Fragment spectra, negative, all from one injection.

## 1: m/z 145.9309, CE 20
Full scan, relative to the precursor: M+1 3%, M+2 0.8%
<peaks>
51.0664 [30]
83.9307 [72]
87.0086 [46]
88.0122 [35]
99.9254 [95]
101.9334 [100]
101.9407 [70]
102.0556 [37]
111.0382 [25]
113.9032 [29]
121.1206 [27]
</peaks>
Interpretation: Likely inorganic or metal-containing ion. Confidence 0.80. Eluted at 20.0 min.

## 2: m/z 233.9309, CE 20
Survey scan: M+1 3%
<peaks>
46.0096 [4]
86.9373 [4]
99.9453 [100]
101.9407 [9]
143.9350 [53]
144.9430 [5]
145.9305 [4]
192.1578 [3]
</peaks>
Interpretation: Likely inorganic or metal-containing ion. Confidence 0.80. Eluted at 20.0 min.

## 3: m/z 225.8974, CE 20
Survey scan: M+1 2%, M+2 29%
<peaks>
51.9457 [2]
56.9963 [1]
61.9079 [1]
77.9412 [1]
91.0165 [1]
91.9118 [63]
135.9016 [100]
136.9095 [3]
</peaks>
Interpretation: Likely inorganic or metal-containing ion. Confidence 0.80. Eluted at 20.0 min.

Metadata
Source: Homo sapiens
Mass spectrometer: Thermo Orbitrap Fusion Lumos Tribrid
Preparation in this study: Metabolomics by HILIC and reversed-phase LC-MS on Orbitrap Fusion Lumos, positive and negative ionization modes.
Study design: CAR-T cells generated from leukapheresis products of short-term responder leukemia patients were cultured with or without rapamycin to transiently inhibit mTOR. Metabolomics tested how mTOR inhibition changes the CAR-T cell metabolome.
Method: reversed-phase negative mode
Health: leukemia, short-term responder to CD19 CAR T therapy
Treatment: untreated control
Material: CAR-T cells
Dataset: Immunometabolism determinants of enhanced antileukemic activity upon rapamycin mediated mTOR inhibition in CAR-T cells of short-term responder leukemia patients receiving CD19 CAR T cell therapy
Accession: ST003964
